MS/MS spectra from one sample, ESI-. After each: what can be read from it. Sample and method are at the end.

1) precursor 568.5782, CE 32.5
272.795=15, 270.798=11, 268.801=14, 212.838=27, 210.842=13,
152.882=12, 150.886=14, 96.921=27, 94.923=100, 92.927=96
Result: Likely inorganic or metal-containing ion. (p = 0.80). RT 15 s.

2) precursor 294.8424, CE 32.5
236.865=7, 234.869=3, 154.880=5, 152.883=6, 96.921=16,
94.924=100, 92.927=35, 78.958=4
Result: Likely inorganic or metal-containing ion. (p = 0.80). RT 17 s.

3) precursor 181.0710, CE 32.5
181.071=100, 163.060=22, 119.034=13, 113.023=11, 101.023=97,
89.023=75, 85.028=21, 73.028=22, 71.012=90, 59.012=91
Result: Neutral losses: H2O to 163.060. RT 17 s.

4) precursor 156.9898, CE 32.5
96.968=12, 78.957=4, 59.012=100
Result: Neutral losses: C2H4O2 to 96.968, H3PO4 to 59.012. RT 19 s.

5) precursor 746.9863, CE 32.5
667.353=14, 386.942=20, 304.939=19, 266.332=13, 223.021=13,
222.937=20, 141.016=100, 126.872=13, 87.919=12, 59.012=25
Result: Reads as salt cluster ion (C16H27O20PNa6K-). (p = 0.65). RT 20 s.

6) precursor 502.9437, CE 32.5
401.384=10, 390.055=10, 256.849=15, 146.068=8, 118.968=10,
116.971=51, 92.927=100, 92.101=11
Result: Likely inorganic or metal-containing ion. (p = 0.80). RT 21 s.

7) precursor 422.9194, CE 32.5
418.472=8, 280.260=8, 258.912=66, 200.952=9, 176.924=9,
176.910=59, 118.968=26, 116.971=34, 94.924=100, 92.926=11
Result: Likely inorganic or metal-containing ion. (p = 0.80). RT 21 s.

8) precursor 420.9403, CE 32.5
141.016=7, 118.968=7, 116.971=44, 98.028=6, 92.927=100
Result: Likely inorganic or metal-containing ion. (p = 0.80). RT 22 s.

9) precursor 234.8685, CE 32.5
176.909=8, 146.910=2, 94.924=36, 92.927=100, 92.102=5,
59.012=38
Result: Likely inorganic or metal-containing ion. (p = 0.80) The spectrum may be mixed. RT 22 s.

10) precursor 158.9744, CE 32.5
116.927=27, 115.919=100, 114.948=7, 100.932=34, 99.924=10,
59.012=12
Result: Likely inorganic or metal-containing ion. (p = 0.80). RT 23 s.

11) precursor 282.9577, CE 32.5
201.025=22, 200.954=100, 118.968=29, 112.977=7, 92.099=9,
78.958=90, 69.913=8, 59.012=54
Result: Likely inorganic or metal-containing ion. (p = 0.80) The spectrum may be mixed. RT 28 s.

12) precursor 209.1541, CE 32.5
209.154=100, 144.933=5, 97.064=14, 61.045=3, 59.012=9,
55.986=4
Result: Tentative composition C13H21O2-. A better scan would help confirm this. RT 29 s.

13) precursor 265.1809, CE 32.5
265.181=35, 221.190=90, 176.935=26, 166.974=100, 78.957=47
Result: Tentative composition C16H25O3-. Much of the strong signal is not assigned to this ion. RT 36 s.

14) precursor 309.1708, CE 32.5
309.171=80 C17H25O5- precursor, 252.099=18 C13H16O5-•, 209.154=100 C13H21O2-, 180.078=18 C10H12O3-•, 179.107=77 C11H15O2-,
162.104=14 C11H14O-•, 161.096=20 C11H13O-, 152.083=45 C9H12O2-•, 151.075=23 C9H11O2-, 99.007=28 C4H3O3-
Result: C17H25O5-; most likely C17H26O5 as [M-H]-. No structure assigned. (p = 0.87). RT 52 s.

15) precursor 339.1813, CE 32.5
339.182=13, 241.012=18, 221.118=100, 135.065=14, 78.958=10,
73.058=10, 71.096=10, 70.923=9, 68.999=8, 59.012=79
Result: Composition C18H27O6-; not identified further. This ion alone may not settle the call. Much of the strong signal is not assigned to this ion. RT 57 s.

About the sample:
Source: Homo sapiens
MS platform: Thermo Q Exactive Orbitrap
Study design: Human CD34+ derived erythroid cells were CRISPR edited to delete GLUT1 (SLC2A1) or given a non-targeting guide, then differentiated into reticulocytes. Metabolomics and lipidomics were run to find metabolic changes from GLUT1 absence.
Preparation in this study: 10 million reticulocytes extracted in cold MeOH:MeCN:H2O (5:3:2); UHPLC-MS on Thermo Q Exactive, positive and negative polarity, metabolomics and lipidomics; LipidSearch for lipids.
Material: cultured CD34+-derived reticulocytes
Method: lipidomics, negative mode
Extract: MeOH:MeCN:H2O (5:3:2)
Study: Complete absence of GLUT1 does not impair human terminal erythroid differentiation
